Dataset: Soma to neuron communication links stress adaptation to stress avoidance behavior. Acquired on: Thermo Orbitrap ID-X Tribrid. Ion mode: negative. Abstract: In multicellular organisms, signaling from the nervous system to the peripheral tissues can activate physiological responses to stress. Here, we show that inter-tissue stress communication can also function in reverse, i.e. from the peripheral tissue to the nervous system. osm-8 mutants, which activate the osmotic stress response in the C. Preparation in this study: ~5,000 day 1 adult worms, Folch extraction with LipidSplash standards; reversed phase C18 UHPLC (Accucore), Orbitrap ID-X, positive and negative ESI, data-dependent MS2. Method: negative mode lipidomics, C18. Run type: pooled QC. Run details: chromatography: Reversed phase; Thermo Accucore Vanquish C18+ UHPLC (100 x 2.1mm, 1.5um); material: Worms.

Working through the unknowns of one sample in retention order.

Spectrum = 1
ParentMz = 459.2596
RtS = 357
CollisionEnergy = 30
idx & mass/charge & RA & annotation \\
1 & 283.2660 & 54 &  \\
2 & 116.8609 & 27 &  \\
3 & 113.0611 & 32 & C6H9O2- \\
4 & 102.0408 & 26 &  \\
5 & 87.0087 & 24 & C3H3O3- \\
6 & 59.9473 & 22 &  \\
7 & 59.0139 & 100 & C2H3O2- \\
Interpretation: Best ion formula, uncertain: C23H39O9-. Another ion of the same compound would help confirm this. Estimated probability 0.87. The spectrum may be mixed.

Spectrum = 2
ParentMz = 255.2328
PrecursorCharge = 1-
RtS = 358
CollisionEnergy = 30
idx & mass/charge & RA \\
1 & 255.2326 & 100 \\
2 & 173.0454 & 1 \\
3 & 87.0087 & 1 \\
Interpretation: Best ion formula, uncertain: C16H31O2-. A better scan would help confirm this.

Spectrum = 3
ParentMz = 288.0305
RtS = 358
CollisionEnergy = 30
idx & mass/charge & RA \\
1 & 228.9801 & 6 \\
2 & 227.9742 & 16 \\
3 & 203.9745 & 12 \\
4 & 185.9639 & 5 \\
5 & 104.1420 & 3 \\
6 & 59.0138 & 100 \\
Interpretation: Ranked ion formulas (unconfirmed): C11H12Cl2N3O2- (73% of fragment height). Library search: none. The spectrum may be mixed.
